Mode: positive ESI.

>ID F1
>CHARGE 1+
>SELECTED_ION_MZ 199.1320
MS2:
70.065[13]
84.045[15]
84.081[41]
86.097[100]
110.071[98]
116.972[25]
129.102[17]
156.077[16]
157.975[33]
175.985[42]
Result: Fragments with one fitting formula: 156.077 C6H10N3O2+, 129.102 C6H13N2O+, 110.071 C5H8N3+. Often a marker: 110.071 (histidine immonium); isomers are possible. Elutes at 1.1 min.

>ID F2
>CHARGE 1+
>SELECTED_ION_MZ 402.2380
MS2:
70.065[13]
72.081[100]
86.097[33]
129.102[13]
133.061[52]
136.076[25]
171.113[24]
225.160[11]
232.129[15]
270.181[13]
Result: Fragments with one fitting formula: 171.113 C8H15N2O2+, 136.076 C8H10NO+, 129.102 C6H13N2O+, 86.097 C5H12N+, 72.081 C4H10N+, 70.065 C4H8N+. Often a marker: 136.076 (tyrosine immonium), 86.097 (leucine or isoleucine immonium); isomers are possible. Ranked ion formulas (unconfirmed): C22H32N3O4+ 0.30. Elutes at 1.9 min.

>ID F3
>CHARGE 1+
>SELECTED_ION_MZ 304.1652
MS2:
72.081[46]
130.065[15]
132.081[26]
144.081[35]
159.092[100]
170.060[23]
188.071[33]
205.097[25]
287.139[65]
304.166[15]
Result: [M+H]+ of C16H21N3O3; probably Val-trp, CC(C)C(N)C(=O)NC(Cc1c[nH]c2ccccc12)C(=O)O or a near isomer. Likely class: Carboxylic acids and derivatives. (p = 0.75). Elutes at 4.1 min.
Possible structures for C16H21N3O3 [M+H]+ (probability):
75% Val-trp, CC(C)C(N)C(=O)NC(Cc1c[nH]c2ccccc12)C(=O)O
4% tryptophylvaline, CC(C)C(NC(=O)C(N)Cc1c[nH]c2ccccc12)C(=O)O
3% 2-(2-aminopentanoylamino)-3-(1H-indol-3-yl)propanoic acid, CCCC(N)C(=O)NC(Cc1c[nH]c2ccccc12)C(=O)O
18% not listed
Assigned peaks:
304.166 = C16H22N3O3+ (precursor)
287.139 = C16H19N2O3+ (NH3 lost)
205.097 = C11H13N2O2+ (C5H9NO lost)
188.071 = C11H10NO2+
170.060 = C11H8NO+
159.092 = C10H11N2+
144.081 = C10H10N+
132.081 = C9H10N+
130.065 = C9H8N+
72.081 = C4H10N+

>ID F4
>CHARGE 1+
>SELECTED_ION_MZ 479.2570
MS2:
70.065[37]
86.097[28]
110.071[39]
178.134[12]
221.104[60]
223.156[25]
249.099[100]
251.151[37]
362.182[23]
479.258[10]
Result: Fragments with one fitting formula: 110.071 C5H8N3+, 86.097 C5H12N+, 70.065 C4H8N+. Often a marker: 110.071 (histidine immonium), 86.097 (leucine or isoleucine immonium), 70.065 (proline immonium); isomers are possible. Elutes at 4.2 min.

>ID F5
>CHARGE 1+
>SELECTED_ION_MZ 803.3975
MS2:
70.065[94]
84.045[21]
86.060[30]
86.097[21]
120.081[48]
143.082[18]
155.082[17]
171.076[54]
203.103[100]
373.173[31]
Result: Ion C37H55N8O12+, likely [M+H]+ of C37H54N8O12; structure open. Likely class: Polypeptides. (p = 0.90). Elutes at 5.4 min.
Assigned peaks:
203.103 = C8H15N2O4+
171.076 = C7H11N2O3+
155.082 = C7H11N2O2+
143.082 = C6H11N2O2+
120.081 = C8H10N+
86.097 = C5H12N+
86.060 = C4H8NO+
84.045 = C4H6NO+
70.065 = C4H8N+

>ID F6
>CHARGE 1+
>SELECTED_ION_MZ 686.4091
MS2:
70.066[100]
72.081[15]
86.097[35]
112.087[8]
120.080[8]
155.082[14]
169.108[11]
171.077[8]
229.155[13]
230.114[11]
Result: Fragments with one fitting formula: 171.077 C7H11N2O3+, 169.108 C7H13N4O+, 155.082 C7H11N2O2+, 112.087 C5H10N3+, 86.097 C5H12N+, 72.081 C4H10N+, 70.066 C4H8N+. Often a marker: 86.097 (leucine or isoleucine immonium), 70.066 (proline immonium); isomers are possible. Elutes at 5.4 min.

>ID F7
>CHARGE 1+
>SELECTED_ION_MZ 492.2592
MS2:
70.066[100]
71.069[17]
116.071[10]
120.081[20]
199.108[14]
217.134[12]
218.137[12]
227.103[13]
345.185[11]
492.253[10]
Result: Fragments with one fitting formula: 120.081 C8H10N+, 116.071 C5H10NO2+, 70.066 C4H8N+. Often a marker: 120.081 (phenylalanine immonium), 70.066 (proline immonium); isomers are possible. Elutes at 5.4 min.

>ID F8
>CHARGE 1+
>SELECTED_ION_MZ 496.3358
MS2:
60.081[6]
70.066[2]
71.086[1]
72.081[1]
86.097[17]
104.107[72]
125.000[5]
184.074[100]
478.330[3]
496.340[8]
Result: Fragments with one fitting formula: 104.107 C5H14NO+, 86.097 C5H12N+, 60.081 C3H10N+. Often a marker: 104.107 (choline); isomers are possible. Elutes at 7.8 min.

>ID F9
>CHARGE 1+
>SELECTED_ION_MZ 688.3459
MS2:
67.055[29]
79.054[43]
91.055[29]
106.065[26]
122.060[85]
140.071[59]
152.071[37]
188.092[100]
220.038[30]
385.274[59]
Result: [M+H]+ of C33H54NO12P; a weak lead is CCC=CCC=CCC=CCC=CCC=CCC=CCCC(=O)OC(CO)COP(=O)(O)OCCNCC1(O)OCC(O)C(O)C1O or something close to it. (p = 0.51). Elutes at 11.2 min.
Possible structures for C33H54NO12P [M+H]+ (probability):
30% CCC=CCC=CCC=CCC=CCC=CCC=CCCC(=O)OCC(O)COP(=O)(O)OCCNCC1(O)OCC(O)C(O)C1O
29% CCC=CCC=CCC=CCC=CCC=CCC=CCCC(=O)OC(CO)COP(=O)(O)OCCNCC1(O)OCC(O)C(O)C1O
41% not listed
Assigned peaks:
385.274 = C25H37O3+
220.038 = C7H11NO5P+
188.092 = C8H14NO4+
152.071 = C8H10NO2+
140.071 = C7H10NO2+
122.060 = C7H8NO+
106.065 = C7H8N+
91.055 = C7H7+
79.054 = C6H7+
67.055 = C5H7+

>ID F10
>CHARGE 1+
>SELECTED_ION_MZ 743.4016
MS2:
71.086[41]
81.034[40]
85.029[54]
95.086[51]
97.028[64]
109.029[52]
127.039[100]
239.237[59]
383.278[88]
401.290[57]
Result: Ranked ion formulas (unconfirmed): C41H59O12+ 0.68. The first would be C41H58O12 as [M+H]+. Assuming C41H59O12+: fragments: 401.290 C22H41O6+, 383.278 C22H39O5+, 239.237 C16H31O+, 127.039 C6H7O3+, 109.029 C6H5O2+, 97.028 C5H5O2+, 95.086 C7H11+, 85.029 C4H5O2+, 81.034 C5H5O+, 71.086 C5H11+. Elutes at 11.4 min.

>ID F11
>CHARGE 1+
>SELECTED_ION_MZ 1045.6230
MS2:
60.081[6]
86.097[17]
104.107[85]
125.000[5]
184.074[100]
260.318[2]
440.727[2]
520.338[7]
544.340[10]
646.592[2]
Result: Fragments with one fitting formula: 104.107 C5H14NO+, 86.097 C5H12N+, 60.081 C3H10N+. Often a marker: 104.107 (choline); isomers are possible. Elutes at 11.4 min.

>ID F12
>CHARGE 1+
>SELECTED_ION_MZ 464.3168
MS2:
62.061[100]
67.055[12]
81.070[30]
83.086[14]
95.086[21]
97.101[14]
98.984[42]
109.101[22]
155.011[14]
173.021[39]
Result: Tentatively the lipid LPE O-18:2 (C23H46NO6P, [M+H]+). (p = 0.55). Elutes at 11.5 min.
Assigned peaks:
173.021 = C3H10O6P+
155.011 = C3H8O5P+
109.101 = C8H13+
98.984 = H4O4P+
97.101 = C7H13+
95.086 = C7H11+
83.086 = C6H11+
81.070 = C6H9+
67.055 = C5H7+
62.061 = C2H8NO+

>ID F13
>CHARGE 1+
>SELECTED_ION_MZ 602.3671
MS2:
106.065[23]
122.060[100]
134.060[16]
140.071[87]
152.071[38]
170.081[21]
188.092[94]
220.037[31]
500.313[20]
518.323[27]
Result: Fragments with one fitting formula: 170.081 C8H12NO3+, 152.071 C8H10NO2+, 140.071 C7H10NO2+, 122.060 C7H8NO+, 106.065 C7H8N+. Ranked ion formulas (unconfirmed): C27H57NO11P+ 0.16; C32H53NNaO8+ 0.10. Elutes at 11.5 min.

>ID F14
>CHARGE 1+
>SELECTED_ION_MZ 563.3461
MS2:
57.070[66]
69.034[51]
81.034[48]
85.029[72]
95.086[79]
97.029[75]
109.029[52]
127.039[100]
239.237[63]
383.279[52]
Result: Best ion formula, uncertain: C28H51O11+. This scan alone may not settle the call. (p = 0.67). Elutes at 11.7 min.
Assigned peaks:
383.279 = C22H39O5+
239.237 = C16H31O+
127.039 = C6H7O3+
109.029 = C6H5O2+
97.029 = C5H5O2+
95.086 = C7H11+
85.029 = C4H5O2+
81.034 = C5H5O+
69.034 = C4H5O+
57.070 = C4H9+

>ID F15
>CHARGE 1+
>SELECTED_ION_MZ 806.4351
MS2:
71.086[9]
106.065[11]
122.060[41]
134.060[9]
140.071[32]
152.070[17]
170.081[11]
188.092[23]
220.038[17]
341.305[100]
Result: Fragments with one fitting formula: 170.081 C8H12NO3+, 140.071 C7H10NO2+, 122.060 C7H8NO+, 106.065 C7H8N+, 71.086 C5H11+. Elutes at 11.7 min.

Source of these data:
Source: Bacteroides thetaiotaomicron
Mass spectrometer: Q Exactive
Study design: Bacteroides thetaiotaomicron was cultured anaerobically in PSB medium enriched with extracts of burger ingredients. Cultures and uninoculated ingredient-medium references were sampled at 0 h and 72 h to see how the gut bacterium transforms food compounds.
Sample metadata: strain: VPI-5482; treatment: Mayonnaise extract; medium: PSB; extract: C18 SPE, methanol-water (1:1); method: C18 reverse phase, positive mode, Q Exactive; time: 0 h
Project: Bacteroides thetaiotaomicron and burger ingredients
